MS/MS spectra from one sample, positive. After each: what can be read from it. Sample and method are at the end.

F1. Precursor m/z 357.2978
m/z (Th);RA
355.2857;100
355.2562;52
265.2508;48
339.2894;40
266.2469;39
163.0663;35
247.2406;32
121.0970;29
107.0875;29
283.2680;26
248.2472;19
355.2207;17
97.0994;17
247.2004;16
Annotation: Ion formula probably C21H41O4+. Retention 435 s.

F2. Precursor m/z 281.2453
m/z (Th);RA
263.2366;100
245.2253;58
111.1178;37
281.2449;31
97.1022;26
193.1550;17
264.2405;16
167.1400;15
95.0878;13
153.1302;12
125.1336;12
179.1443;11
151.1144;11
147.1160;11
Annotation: C18H33O2+; most likely C18H32O2 as [M+H]+. No structure assigned. Class: Fatty Acyls. Retention 438 s.
Assigned peaks: 97.1022 = C7H13+ (loss of C11H20O2); 111.1178 = C8H15+ (loss of C10H18O2); 125.1336 = C9H17+ (loss of C9H16O2); 147.1160 = C11H15+ (loss of C7H18O2); 179.1443 = C12H19O+ (loss of C6H14O); 245.2253 = C18H29+ (loss of 2 H2O); 263.2366 = C18H31O+ (loss of H2O); 281.2449 = C18H33O2+ precursor

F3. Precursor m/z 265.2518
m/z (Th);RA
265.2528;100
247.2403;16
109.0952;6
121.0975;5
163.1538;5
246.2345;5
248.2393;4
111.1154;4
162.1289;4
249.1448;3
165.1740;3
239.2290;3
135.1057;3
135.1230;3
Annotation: Ion formula probably C18H33O+. Possibly formed in the source. Retention 440 s.

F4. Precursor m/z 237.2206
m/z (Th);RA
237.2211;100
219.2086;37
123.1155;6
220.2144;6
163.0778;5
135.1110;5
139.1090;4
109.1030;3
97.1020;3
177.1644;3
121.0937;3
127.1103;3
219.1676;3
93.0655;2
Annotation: C16H29O+; most likely C16H28O as [M+H]+. No structure assigned. Retention 428 s.
Ranked candidates for C16H28O [M+H]+: Isobornyl cyclohexanol, CC1C2CC(CC2C2CCCC(O)C2)C1(C)C, p=27%; 3-methyl-16-oxabicyclo[10.3.1]hexadec-1(15)-ene, CC1CCCCCCCCC2CCC=C(C1)O2, p=4%; none of these, p=69%
Assigned peaks: 97.1020 = C7H13+ (loss of C9H16O); 109.1030 = C8H13+ (loss of C8H16O); 123.1155 = C9H15+ (loss of C7H14O); 127.1103 = C8H15O+ (loss of C8H14); 177.1644 = C13H21+ (loss of C3H8O); 219.2086 = C16H27+ (loss of H2O); 237.2211 = C16H29O+ precursor

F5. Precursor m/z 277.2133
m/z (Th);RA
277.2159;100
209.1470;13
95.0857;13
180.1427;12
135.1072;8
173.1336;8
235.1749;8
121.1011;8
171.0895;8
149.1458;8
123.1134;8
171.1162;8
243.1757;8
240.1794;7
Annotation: Ion formula probably C18H29O2+. This scan alone may not settle the call. Retention 430 s.

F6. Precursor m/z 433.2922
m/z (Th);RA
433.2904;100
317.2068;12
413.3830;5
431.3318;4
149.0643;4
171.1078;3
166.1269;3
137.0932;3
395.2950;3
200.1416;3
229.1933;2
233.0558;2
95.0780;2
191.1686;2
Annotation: Ion formula probably C24H42NaO5+. Another ion of the same compound would help confirm this. Retention 434 s.

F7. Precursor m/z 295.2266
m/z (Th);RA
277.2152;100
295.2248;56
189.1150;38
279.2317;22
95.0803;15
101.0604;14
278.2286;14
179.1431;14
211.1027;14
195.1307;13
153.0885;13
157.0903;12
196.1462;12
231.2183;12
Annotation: Ion formula probably C18H31O3+. Retention 421 s.

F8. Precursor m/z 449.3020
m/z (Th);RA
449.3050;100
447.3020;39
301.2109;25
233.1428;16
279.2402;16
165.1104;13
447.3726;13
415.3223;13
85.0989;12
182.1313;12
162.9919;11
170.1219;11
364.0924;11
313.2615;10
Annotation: Ion formula probably C28H42NaO3+. Another ion of the same compound would help confirm this. Retention 435 s.

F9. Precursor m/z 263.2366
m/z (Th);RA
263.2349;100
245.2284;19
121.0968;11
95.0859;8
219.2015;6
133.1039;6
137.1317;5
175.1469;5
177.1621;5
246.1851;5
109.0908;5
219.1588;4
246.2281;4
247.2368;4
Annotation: Ion formula C18H31O+; adduct and structure open. Retention 439 s.

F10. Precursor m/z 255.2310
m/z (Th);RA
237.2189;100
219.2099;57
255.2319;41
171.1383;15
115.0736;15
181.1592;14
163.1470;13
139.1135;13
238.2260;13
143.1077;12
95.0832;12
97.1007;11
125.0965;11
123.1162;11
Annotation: C16H31O2+; most likely C16H30O2 as [M+H]+. No structure assigned. Retention 430 s.
Ranked candidates for C16H30O2 [M+H]+: 5-hexadecanolide, CCCCCCCCCCCC1CCCC(=O)O1, p=21%; 5-Dodecyldihydro-2(3H)-furanone, CCCCCCCCCCCCC1CCC(=O)O1, p=7%; none of these, p=72%
Assigned peaks: 97.1007 = C7H13+ (loss of C9H18O2); 115.0736 = C6H11O2+ (loss of C10H20); 123.1162 = C9H15+ (loss of C7H16O2); 125.0965 = C8H13O+ (loss of C8H18O); 139.1135 = C9H15O+ (loss of C7H16O); 143.1077 = C8H15O2+ (loss of C8H16); 171.1383 = C10H19O2+ (loss of C6H12); 181.1592 = C12H21O+ (loss of C4H10O); 219.2099 = C16H27+ (loss of 2 H2O); 237.2189 = C16H29O+ (loss of H2O); 255.2319 = C16H31O2+ precursor

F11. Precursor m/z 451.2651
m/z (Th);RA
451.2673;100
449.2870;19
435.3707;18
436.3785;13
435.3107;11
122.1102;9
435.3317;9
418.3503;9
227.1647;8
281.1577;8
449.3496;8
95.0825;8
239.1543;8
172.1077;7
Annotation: Ion formula probably C23H40NaO7+. Another ion of the same compound would help confirm this. Retention 429 s.

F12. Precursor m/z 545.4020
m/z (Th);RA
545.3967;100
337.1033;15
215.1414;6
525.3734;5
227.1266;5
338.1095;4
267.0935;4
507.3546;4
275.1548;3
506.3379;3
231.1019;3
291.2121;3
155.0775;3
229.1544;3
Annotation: Ion formula probably C28H58NaO8+. Another ion of the same compound would help confirm this. Retention 426 s.

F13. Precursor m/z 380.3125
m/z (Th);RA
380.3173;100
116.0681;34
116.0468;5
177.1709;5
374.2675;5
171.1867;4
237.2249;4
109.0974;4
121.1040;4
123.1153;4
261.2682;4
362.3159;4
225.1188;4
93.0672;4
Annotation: Ion formula C23H42NO3+; adduct and structure open. This scan alone may not settle the call. Retention 444 s.

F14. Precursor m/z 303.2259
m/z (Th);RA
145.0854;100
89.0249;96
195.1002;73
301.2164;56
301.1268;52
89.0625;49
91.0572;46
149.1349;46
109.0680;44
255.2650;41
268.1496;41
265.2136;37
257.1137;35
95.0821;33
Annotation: Ion formula C18H32NaO2+; adduct and structure open. Another ion of the same compound would help confirm this. Retention 439 s.

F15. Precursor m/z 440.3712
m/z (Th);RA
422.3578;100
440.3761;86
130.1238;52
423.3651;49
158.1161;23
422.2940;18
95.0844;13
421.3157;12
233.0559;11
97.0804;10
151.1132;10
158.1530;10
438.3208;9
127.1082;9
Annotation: Ion formula probably C26H50NO4+. This scan alone may not settle the call. Retention 433 s.

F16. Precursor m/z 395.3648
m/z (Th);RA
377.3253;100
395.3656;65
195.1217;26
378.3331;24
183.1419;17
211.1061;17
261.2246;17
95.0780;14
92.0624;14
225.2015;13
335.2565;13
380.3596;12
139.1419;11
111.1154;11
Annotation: Ion formula probably C29H47+. This scan alone may not settle the call. Much of the strong signal is not assigned to this ion. Retention 422 s.

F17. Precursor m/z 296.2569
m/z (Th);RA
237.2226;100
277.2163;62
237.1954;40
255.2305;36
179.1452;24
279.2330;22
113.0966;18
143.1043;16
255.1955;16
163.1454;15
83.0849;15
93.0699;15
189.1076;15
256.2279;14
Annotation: Ion formula probably C18H34NO2+. Retention 430 s.
Assigned peaks: 83.0849 = C6H11+; 93.0699 = C7H9+; 113.0966 = C7H13O+ (loss of C11H21NO); 179.1452 = C12H19O+ (loss of C6H15NO); 237.2226 = C16H29O+ (loss of C2H5NO); 255.2305 = C16H31O2+ (loss of C2H3N); 256.2279 = C15H30NO2+ (loss of C3H4); 279.2330 = C18H31O2+ (loss of NH3)

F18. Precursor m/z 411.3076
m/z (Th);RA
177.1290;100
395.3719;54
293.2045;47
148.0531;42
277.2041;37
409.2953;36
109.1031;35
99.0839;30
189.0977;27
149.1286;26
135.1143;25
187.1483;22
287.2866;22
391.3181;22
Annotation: Ion formula probably C24H43O5+. This scan alone may not settle the call. Retention 438 s.

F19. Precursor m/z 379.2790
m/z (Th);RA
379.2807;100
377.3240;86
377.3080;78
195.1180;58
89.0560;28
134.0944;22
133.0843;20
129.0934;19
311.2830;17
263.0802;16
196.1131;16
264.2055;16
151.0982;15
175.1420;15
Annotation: Ion formula C21H40NaO4+; adduct and structure open. Another ion of the same compound would help confirm this. Retention 421 s.

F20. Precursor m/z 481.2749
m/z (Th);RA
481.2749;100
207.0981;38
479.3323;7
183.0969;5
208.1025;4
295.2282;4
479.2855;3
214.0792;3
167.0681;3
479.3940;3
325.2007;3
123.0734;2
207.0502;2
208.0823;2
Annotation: Ion formula probably C24H42NaO8+. Another ion of the same compound would help confirm this. Retention 447 s.
Assigned peaks: 167.0681 = C7H12NaO3+; 207.0502 = C7H11O7+; 207.0981 = C10H16NaO3+; 295.2282 = C18H31O3+ (loss of C6H11NaO5); 481.2749 = C24H42NaO8+ precursor

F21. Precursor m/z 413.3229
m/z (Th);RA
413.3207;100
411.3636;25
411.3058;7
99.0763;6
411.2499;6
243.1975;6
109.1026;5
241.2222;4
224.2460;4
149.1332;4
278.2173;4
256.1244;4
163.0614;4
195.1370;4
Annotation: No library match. No formula scored well. Fragments with one fitting formula: 149.1332 C11H17+, 109.1026 C8H13+. Retention 425 s.

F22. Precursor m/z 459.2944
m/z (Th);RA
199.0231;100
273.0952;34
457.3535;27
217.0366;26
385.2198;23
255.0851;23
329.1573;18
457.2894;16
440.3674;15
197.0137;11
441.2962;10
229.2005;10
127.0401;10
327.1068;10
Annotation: Ion formula probably C24H43O8+. Retention 449 s.
Ranked candidates for C24H42O8 [M+H]+: tetrabutyl butane-1,2,2,4-tetracarboxylate, CCCCOC(=O)CCC(CC(=O)OCCCC)(C(=O)OCCCC)C(=O)OCCCC, p=9%; tetratert-butyl butane-1,1,4,4-tetracarboxylate, CC(C)(C)OC(=O)C(CCC(C(=O)OC(C)(C)C)C(=O)OC(C)(C)C)C(=O)OC(C)(C)C, p=7%; tetratert-butyl butane-1,2,3,4-tetracarboxylate, CC(C)(C)OC(=O)CC(C(=O)OC(C)(C)C)C(CC(=O)OC(C)(C)C)C(=O)OC(C)(C)C, p=5%; tetrabutyl butane-1,2,3,4-tetracarboxylate, CCCCOC(=O)CC(C(=O)OCCCC)C(CC(=O)OCCCC)C(=O)OCCCC, p=4%; none of these, p=75%
Assigned peaks: 127.0401 = C6H7O3+; 199.0231 = C8H7O6+; 217.0366 = C8H9O7+; 273.0952 = C12H17O7+ (loss of C12H26O); 329.1573 = C16H25O7+ (loss of C8H18O); 385.2198 = C20H33O7+ (loss of C4H10O)

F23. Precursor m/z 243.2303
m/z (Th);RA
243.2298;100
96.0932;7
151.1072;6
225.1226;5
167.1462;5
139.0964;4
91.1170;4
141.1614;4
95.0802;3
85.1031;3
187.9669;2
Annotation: Ion formula probably C15H31O2+. This scan alone may not settle the call. Retention 438 s.

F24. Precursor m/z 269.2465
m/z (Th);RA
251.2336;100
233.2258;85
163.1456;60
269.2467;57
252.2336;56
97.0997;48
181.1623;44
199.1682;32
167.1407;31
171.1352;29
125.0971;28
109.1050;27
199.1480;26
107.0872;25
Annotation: Ion formula probably C17H33O2+. Retention 447 s.

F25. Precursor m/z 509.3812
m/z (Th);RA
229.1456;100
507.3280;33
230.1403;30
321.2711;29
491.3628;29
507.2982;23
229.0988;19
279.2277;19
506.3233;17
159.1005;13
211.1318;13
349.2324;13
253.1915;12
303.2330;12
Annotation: Ion formula C30H53O6+; adduct and structure open. This scan alone may not settle the call. Much of the strong signal is not assigned to this ion. Retention 437 s.

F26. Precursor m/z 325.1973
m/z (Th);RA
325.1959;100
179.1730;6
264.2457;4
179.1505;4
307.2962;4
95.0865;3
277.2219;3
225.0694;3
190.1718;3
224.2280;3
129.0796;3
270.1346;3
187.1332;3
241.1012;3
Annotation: Ion formula C16H30NaO5+; adduct and structure open. Another ion of the same compound would help confirm this. Retention 443 s.

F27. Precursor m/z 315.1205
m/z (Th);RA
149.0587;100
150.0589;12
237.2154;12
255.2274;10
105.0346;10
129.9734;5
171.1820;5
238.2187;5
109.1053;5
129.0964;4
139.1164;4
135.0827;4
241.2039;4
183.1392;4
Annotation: [M+H]+ of C18H18O5; a weak lead is Diethylene glycol dibenzoate, O=C(OCCOCCOC(=O)c1ccccc1)c1ccccc1 or something close to it. Retention 429 s.
Ranked candidates for C18H18O5 [M+H]+: Diethylene glycol dibenzoate, O=C(OCCOCCOC(=O)c1ccccc1)c1ccccc1, p=43%; none of these, p=57%
Assigned peaks: 105.0346 = C7H5O+; 149.0587 = C9H9O2+ (loss of C9H10O3)

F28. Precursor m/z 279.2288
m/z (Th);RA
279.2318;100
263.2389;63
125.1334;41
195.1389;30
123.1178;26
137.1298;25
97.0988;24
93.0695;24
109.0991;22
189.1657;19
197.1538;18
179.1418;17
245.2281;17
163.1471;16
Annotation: Ion formula C18H31O2+; adduct and structure open. This scan alone may not settle the call. Retention 437 s.

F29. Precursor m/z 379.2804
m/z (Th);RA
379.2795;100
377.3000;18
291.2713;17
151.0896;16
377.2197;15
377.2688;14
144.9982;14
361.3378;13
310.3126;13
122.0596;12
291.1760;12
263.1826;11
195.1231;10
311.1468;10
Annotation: Ion formula probably C21H40NaO4+. Another ion of the same compound would help confirm this. Retention 441 s.

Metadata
Organism: Homo sapiens
Acquired on: maXis
Study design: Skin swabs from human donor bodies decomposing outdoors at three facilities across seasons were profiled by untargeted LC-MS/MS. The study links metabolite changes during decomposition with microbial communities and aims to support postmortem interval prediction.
Run details: treatment: decomposition of donor body outdoors; extract: 80% methanol; material: skin swab; clinical group: deceased; method: reverse phase C18, positive ESI, maXis II
Title: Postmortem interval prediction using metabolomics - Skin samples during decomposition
